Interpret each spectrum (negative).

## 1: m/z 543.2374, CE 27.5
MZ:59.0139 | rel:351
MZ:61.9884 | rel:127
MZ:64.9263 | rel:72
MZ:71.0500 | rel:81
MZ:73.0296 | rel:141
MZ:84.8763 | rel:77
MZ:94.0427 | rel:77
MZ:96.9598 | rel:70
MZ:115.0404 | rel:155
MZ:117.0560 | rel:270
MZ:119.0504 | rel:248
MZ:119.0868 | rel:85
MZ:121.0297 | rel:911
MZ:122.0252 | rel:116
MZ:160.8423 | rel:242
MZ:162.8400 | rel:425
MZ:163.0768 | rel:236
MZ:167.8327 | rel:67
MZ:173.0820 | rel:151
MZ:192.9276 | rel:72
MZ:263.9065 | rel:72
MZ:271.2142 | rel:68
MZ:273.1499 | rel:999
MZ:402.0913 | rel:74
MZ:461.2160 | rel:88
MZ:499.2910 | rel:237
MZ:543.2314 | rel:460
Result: Small ions: 117.0560 C5H9O3-, 115.0404 C5H7O3-, 59.0139 C2H3O2-. No confident formula. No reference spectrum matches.

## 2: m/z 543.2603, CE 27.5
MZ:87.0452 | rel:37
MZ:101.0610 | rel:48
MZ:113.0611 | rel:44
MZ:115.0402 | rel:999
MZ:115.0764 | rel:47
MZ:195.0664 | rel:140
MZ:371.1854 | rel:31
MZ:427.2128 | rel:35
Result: Ion formula probably C30H39O9-.

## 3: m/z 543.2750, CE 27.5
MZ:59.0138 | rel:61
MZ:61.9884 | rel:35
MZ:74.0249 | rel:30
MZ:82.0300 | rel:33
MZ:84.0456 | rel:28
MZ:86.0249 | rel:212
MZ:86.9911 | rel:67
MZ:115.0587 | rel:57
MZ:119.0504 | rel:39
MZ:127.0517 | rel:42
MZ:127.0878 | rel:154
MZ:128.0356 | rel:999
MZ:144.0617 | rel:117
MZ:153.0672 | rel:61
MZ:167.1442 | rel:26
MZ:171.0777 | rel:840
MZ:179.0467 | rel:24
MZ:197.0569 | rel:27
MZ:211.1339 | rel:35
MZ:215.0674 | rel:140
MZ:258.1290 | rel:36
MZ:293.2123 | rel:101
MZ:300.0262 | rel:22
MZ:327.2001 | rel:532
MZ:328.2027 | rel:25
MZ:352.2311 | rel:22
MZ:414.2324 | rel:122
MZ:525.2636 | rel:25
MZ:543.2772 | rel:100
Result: Mass differences fit C5H7NO3 to 414.2324. Small ions: 171.0777 C7H11N2O3-, 128.0356 C5H6NO3-, 86.0249 C3H4NO2-. Ranked ion formulas (unconfirmed): C26H43N2O8S-, score 0.86. Top candidate: [M-H]- of C26H44N2O8S. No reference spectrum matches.

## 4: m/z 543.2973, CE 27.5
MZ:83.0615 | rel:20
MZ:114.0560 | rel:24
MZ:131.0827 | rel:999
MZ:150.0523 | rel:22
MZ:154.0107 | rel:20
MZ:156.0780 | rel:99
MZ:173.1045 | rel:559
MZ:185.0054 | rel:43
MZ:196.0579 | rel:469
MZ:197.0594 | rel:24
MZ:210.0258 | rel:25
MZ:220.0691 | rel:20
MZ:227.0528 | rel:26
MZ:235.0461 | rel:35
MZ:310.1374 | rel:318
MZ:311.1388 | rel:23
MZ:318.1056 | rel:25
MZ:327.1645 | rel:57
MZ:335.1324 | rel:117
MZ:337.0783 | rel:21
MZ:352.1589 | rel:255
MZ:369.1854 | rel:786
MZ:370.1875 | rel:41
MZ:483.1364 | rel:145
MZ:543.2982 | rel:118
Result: Small ions: 173.1045 C6H13N4O2-, 156.0780 C6H10N3O2-, 131.0827 C5H11N2O2-. No confident formula. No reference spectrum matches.

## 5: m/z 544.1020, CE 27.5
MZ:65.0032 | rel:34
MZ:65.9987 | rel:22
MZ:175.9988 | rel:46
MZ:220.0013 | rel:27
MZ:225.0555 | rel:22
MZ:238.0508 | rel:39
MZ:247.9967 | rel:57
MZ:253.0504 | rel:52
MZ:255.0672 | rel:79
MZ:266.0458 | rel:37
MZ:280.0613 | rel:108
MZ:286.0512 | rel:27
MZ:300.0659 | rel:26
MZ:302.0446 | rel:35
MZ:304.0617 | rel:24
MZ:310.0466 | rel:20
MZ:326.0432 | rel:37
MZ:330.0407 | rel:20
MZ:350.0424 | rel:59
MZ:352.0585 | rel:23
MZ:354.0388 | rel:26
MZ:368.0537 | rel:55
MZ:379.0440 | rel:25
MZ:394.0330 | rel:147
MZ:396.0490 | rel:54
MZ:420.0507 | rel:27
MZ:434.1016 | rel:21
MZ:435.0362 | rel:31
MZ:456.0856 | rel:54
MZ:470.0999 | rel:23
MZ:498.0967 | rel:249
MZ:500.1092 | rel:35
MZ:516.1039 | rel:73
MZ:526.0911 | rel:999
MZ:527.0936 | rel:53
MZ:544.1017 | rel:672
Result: Mass differences fit H2O to 526.0911, CH2O2 to 498.0967. Ranked ion formulas (unconfirmed): C26H23ClNO10-, score 0.30. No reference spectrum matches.

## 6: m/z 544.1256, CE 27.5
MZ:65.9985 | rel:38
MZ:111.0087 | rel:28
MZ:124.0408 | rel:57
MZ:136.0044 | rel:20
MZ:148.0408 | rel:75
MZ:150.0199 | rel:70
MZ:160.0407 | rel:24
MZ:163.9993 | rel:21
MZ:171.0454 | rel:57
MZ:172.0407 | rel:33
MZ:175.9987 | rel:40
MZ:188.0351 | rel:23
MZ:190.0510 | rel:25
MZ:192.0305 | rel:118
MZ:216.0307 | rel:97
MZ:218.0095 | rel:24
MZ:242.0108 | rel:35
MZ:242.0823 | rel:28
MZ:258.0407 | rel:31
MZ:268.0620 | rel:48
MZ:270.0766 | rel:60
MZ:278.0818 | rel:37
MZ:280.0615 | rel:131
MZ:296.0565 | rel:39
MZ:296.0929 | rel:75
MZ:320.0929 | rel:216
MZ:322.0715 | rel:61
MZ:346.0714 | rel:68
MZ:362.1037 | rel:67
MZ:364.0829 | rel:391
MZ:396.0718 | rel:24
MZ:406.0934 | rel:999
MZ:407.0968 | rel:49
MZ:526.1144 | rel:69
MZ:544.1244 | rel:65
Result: Main product ions: 406.0934 C22H16NO7-, 364.0829 C20H14NO6-, 320.0929 C19H14NO4-, 280.0615 C16H10NO4-, 216.0307 C11H6NO4-, 192.0305 C9H6NO4-. Ion formula probably C29H22NO10-.
Possible structures for C29H23NO10 [M-H]- (probability): Dynemicin O, COC1C(=O)C(C)C2(O)C3Nc4c(cc(O)c5c4C(=O)c4c(O)ccc(O)c4C5=O)C2(O)C1c1c(O)cccc13 (0.10) | other (0.90)

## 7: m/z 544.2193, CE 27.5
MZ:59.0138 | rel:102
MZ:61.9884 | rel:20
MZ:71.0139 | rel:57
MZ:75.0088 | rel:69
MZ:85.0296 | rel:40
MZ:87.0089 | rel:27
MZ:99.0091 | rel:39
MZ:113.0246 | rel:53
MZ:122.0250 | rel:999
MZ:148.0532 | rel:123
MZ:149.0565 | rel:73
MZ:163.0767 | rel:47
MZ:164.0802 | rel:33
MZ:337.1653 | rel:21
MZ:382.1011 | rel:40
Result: Ion C28H34NO10-, likely [M-H]- of C28H35NO10; structure open.

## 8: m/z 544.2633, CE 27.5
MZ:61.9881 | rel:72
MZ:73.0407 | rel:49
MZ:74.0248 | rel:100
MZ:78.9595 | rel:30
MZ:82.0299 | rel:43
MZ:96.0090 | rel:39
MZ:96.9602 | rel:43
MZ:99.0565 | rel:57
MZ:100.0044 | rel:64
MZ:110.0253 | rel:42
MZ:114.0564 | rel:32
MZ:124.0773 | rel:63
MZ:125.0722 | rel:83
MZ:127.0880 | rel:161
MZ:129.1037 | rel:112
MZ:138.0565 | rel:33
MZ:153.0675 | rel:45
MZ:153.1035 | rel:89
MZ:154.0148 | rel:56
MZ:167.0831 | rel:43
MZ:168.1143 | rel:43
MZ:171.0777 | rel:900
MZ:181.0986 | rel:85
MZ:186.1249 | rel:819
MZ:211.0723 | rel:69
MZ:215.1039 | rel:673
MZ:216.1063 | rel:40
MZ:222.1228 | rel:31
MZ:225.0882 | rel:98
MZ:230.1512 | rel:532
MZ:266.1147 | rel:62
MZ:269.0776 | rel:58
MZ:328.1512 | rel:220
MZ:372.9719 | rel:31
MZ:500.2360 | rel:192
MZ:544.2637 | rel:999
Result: Small ions: 171.0777 C7H11N2O3-, 129.1037 C6H13N2O-, 127.0880 C6H11N2O-. No confident formula. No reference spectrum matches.

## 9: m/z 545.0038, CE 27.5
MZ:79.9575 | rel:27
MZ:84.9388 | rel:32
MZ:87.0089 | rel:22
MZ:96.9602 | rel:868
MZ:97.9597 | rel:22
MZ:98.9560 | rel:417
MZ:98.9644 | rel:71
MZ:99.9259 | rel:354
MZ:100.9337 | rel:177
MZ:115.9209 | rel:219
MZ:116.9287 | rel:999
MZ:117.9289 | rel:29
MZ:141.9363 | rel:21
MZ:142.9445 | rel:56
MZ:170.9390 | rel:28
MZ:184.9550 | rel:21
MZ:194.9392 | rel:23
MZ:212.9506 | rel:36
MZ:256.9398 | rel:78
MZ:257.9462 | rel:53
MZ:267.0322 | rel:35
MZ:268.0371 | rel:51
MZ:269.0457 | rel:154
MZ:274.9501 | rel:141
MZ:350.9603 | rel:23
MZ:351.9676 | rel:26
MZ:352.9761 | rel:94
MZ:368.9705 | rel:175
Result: Likely inorganic or metal-containing ion.

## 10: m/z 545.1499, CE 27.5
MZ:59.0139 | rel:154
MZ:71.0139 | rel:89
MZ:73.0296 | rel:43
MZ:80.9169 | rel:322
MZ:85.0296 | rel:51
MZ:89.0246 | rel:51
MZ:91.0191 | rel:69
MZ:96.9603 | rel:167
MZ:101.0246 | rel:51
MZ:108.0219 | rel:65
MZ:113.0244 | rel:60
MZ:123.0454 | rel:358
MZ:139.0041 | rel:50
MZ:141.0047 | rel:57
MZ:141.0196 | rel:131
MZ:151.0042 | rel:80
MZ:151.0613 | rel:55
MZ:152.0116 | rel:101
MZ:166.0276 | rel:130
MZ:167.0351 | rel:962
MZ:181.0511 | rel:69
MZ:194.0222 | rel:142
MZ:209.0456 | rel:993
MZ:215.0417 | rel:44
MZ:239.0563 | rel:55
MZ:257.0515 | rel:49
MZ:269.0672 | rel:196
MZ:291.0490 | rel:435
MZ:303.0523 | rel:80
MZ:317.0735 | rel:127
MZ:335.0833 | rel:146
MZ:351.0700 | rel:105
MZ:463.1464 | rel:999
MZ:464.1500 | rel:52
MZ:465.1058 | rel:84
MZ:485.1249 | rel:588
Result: Small ions: 141.0196 C6H5O4-, 123.0454 C7H7O2-, 59.0139 C2H3O2-. No confident formula. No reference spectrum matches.

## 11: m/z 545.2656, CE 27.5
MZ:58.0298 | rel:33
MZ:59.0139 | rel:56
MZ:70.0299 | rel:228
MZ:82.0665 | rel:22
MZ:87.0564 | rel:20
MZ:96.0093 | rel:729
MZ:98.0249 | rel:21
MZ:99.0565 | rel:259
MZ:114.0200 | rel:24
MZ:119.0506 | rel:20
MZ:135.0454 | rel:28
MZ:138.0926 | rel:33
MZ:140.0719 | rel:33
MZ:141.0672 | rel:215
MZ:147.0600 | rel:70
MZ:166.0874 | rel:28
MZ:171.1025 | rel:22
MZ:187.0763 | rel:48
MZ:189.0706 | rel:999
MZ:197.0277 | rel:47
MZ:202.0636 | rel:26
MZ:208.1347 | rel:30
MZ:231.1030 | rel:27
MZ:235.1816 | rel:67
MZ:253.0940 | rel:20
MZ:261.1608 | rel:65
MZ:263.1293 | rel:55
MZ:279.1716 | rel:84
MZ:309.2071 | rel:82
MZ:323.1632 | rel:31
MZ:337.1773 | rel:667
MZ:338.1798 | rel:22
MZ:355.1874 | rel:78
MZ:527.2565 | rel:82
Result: Small ions: 99.0565 C4H7N2O-, 96.0093 C4H2NO2-, 70.0299 C3H4NO-. Ranked ion formulas (unconfirmed): C32H37N2O6-, score 0.84; C24H41N4O8S-, score 0.08. Top candidate: [M-H]- of C32H38N2O6. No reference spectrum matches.

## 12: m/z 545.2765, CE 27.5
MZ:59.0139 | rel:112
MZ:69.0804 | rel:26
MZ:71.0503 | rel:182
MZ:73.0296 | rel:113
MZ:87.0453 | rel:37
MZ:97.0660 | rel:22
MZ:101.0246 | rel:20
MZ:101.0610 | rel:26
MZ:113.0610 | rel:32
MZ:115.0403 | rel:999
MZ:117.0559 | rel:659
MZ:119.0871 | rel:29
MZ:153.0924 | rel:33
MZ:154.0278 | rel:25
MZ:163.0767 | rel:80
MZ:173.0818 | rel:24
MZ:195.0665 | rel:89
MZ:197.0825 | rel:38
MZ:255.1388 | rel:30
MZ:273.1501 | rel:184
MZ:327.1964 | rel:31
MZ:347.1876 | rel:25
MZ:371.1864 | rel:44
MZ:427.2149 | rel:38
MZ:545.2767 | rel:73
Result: Ion C30H41O9-, likely [M-H]- of C30H42O9; structure open.

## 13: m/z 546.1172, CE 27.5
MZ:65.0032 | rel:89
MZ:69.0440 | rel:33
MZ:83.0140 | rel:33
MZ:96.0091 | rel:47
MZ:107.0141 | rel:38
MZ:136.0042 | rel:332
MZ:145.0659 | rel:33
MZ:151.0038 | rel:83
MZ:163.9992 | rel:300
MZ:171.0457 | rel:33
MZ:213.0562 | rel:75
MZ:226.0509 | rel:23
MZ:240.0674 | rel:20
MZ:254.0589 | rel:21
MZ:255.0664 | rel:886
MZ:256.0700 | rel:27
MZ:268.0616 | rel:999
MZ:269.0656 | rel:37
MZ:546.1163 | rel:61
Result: No confident formula. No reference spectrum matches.

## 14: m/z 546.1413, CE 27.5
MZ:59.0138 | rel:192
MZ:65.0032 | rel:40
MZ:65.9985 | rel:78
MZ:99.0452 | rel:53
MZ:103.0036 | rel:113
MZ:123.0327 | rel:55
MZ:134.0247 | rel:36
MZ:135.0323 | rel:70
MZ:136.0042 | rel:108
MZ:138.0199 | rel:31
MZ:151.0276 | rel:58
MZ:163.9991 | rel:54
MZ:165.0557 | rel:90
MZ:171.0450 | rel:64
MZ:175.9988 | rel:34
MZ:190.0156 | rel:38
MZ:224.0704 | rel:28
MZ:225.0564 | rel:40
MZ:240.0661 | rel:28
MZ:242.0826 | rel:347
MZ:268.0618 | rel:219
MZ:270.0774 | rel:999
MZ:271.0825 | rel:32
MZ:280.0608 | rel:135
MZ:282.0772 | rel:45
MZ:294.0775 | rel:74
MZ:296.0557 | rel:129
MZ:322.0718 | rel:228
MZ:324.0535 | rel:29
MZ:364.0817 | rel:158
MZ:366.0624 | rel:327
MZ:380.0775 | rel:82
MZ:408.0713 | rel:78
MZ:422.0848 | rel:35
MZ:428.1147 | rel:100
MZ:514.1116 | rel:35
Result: Fragments: 366.0624 C19H12NO7-, 270.0774 C15H12NO4-, 242.0826 C14H12NO3-. Ion formula probably C29H24NO10-.

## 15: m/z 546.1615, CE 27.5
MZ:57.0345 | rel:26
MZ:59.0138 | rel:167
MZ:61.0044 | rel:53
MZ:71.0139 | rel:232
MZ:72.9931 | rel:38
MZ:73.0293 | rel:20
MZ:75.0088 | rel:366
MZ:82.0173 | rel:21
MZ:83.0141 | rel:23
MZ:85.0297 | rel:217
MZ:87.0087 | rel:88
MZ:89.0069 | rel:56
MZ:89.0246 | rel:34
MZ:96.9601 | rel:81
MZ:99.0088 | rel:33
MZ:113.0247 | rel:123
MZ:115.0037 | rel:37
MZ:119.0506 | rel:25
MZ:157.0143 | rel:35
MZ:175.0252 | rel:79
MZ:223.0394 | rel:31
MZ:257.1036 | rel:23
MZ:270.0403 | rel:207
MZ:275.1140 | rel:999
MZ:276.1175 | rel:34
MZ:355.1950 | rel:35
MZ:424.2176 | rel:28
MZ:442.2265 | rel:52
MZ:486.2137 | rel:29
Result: Ion formula probably C26H28NO12-.

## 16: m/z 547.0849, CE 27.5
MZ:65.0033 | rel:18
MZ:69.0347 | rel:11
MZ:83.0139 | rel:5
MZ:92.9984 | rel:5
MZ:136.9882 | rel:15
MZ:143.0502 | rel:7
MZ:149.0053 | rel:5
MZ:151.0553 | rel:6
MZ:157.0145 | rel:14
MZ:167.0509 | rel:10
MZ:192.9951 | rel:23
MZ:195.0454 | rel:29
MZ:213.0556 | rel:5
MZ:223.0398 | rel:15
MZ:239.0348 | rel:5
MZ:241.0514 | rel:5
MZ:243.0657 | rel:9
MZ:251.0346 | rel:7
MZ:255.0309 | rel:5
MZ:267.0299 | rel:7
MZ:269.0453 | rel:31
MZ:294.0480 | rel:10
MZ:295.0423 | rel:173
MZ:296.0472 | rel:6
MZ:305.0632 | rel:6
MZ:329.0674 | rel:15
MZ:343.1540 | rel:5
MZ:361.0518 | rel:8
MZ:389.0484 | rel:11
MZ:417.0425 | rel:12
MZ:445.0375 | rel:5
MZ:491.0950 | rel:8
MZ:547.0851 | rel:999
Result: Small ions: 157.0145 C6H5O5-, 69.0347 C4H5O-. Ranked ion formulas (unconfirmed): C23H19N2O14-, score 0.21. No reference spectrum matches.

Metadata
Species named by the depositors: Scutellaria barbata
MS platform: Q Exactive
Data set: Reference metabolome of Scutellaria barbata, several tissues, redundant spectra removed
